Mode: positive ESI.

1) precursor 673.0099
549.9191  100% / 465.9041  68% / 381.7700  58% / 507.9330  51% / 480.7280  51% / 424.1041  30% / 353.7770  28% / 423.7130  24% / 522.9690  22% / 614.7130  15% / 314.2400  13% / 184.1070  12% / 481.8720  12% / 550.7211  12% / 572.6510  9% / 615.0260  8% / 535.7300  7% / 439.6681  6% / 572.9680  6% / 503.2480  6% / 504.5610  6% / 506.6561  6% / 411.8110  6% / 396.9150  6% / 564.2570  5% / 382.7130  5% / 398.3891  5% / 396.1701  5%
Likely inorganic or metal-containing ion. RT = 1910 s

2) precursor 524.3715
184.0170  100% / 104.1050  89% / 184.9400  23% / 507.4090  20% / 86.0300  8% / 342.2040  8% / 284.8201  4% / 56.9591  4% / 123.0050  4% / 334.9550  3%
Composition C26H55NO7P+; not identified further. Some main peaks are unassigned, so the spectrum may be mixed. RT = 1910 s

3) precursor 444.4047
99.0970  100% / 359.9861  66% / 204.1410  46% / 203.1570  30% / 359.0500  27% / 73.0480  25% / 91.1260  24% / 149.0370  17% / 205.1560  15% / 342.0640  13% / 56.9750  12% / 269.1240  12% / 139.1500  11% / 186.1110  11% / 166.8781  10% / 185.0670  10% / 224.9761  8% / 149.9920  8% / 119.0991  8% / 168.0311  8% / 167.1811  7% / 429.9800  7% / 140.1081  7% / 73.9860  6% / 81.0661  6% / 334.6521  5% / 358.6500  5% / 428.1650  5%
Best ion formula, uncertain: C26H54NO4+. Some main peaks are unassigned, so the spectrum may be mixed. RT = 1910 s

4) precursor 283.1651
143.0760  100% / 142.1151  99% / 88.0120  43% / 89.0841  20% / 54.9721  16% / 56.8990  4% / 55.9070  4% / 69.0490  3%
Best ion formula, uncertain: C14H23N2O4+. A better scan would help confirm this. Some main peaks are unassigned, so the spectrum may be mixed. RT = 1910 s

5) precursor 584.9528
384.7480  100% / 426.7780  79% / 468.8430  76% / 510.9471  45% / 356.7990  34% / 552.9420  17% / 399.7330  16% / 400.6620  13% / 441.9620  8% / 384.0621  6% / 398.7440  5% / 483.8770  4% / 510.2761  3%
Likely inorganic or metal-containing ion. RT = 1911 s

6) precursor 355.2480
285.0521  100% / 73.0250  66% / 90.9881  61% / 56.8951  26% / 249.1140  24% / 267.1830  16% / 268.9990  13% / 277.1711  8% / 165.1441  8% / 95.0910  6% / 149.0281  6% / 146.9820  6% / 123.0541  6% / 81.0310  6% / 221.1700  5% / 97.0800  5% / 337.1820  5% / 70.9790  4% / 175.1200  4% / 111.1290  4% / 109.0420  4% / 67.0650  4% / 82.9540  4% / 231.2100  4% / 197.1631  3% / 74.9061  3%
Likely siloxane background ion. A better scan would help confirm this. RT = 1910 s

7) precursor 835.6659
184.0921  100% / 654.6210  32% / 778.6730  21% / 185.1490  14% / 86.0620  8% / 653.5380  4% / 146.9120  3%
Composition C47H93N2NaO6P+; not identified further. A better scan would help confirm this. Some main peaks are unassigned, so the spectrum may be mixed. RT = 1912 s

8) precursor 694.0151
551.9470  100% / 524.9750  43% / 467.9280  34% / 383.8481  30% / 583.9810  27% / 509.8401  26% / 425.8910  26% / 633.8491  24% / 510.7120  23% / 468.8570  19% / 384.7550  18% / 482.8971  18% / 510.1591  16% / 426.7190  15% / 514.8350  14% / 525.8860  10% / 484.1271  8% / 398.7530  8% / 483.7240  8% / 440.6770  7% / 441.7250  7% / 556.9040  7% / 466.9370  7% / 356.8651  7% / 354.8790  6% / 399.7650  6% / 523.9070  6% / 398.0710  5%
Likely inorganic or metal-containing ion. RT = 1910 s

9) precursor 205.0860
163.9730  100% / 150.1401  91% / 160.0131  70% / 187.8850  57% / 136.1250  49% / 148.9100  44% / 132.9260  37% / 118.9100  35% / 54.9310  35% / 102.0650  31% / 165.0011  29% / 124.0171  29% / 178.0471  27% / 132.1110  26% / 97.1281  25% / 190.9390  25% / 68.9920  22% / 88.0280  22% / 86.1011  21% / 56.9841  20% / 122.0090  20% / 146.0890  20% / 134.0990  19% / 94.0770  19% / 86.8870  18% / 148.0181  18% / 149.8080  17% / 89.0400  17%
Best ion formula, uncertain: C12H13O3+. Some main peaks are unassigned, so the spectrum may be mixed. RT = 1911 s

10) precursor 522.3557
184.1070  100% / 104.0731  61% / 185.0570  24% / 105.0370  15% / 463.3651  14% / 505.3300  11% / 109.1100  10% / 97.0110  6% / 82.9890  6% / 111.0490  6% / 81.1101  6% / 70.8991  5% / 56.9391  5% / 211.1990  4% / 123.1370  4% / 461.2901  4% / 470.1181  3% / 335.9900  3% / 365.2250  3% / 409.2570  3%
Composition C26H53NO7P+; not identified further. A better scan would help confirm this. Some main peaks are unassigned, so the spectrum may be mixed. RT = 1911 s

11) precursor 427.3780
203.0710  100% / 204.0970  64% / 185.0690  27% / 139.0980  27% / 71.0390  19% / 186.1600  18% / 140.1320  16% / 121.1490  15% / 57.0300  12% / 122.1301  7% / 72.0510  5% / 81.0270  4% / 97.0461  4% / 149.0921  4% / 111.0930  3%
Best ion formula, uncertain: C26H51O4+. A better scan would help confirm this. Some main peaks are unassigned, so the spectrum may be mixed. RT = 1911 s

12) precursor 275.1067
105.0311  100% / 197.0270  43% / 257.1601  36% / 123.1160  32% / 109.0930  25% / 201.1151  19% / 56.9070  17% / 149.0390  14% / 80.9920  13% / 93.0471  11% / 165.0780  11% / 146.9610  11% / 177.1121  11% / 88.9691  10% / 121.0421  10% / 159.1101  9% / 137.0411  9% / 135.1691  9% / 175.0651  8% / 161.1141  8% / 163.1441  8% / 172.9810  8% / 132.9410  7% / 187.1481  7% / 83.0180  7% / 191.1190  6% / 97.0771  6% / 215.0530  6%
Formula: undetermined. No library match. RT = 1911 s

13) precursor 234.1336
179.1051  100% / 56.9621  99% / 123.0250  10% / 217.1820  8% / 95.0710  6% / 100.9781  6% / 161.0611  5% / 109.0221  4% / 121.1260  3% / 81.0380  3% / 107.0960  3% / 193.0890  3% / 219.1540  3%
Best ion formula, uncertain: C10H20NO5+. Some main peaks are unassigned, so the spectrum may be mixed. RT = 1910 s

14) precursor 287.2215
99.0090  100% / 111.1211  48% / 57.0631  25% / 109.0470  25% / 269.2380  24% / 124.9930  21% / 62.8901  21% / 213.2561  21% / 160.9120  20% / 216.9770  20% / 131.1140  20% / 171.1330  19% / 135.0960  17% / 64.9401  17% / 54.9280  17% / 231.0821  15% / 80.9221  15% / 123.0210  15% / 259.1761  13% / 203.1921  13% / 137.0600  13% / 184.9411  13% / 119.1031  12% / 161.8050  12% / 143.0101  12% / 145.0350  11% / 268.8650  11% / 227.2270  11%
Best ion formula, uncertain: C16H31O4+. Some main peaks are unassigned, so the spectrum may be mixed. RT = 1910 s

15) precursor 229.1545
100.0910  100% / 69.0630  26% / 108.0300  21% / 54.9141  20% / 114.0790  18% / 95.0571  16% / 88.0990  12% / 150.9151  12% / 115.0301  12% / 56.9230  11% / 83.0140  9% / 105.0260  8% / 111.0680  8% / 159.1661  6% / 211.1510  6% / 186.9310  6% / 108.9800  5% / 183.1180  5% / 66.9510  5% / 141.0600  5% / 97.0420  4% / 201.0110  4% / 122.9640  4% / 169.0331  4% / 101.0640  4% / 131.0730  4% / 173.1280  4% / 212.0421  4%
Best ion formula, uncertain: C11H21N2O3+. A better scan would help confirm this. Some main peaks are unassigned, so the spectrum may be mixed. RT = 1911 s

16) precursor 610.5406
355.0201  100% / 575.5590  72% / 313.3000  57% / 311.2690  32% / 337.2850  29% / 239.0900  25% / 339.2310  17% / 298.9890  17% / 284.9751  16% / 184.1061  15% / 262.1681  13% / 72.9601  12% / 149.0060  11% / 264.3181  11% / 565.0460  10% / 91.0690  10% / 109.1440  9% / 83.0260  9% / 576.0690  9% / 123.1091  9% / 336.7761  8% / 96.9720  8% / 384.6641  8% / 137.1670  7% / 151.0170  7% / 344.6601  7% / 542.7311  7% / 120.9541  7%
Best ion formula, uncertain: C37H72NO5+. A better scan would help confirm this. RT = 1910 s

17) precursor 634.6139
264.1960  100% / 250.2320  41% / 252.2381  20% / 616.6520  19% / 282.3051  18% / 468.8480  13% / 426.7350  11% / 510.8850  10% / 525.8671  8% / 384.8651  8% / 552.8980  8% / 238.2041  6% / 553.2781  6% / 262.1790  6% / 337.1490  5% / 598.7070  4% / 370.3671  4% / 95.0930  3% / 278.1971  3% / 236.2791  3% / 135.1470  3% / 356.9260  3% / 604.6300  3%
Best ion formula, uncertain: C41H80NO3+. A better scan would help confirm this. Some main peaks are unassigned, so the spectrum may be mixed. RT = 1909 s

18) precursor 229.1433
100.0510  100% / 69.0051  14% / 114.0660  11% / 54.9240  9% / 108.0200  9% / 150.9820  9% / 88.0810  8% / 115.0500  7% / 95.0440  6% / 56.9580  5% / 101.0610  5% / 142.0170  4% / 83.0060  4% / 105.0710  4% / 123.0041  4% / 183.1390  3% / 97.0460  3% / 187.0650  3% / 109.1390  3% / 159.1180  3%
Best ion formula, uncertain: C12H21O4+. RT = 1909 s

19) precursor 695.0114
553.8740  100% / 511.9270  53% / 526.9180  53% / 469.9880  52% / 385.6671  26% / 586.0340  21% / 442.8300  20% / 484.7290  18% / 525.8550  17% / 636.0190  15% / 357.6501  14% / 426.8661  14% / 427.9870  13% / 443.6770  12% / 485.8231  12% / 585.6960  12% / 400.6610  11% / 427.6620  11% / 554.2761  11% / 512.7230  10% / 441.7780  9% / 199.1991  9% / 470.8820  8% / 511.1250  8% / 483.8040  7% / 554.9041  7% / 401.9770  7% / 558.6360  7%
Likely inorganic or metal-containing ion. RT = 1910 s

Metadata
Species: Homo sapiens
Mass spectrometer: Orbitrap Eclipse
Sample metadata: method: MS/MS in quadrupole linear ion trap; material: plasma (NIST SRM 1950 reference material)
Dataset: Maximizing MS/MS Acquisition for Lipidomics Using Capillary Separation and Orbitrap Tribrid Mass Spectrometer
Tags: lipidomics, nanoLC, tribrid instrument
Accession: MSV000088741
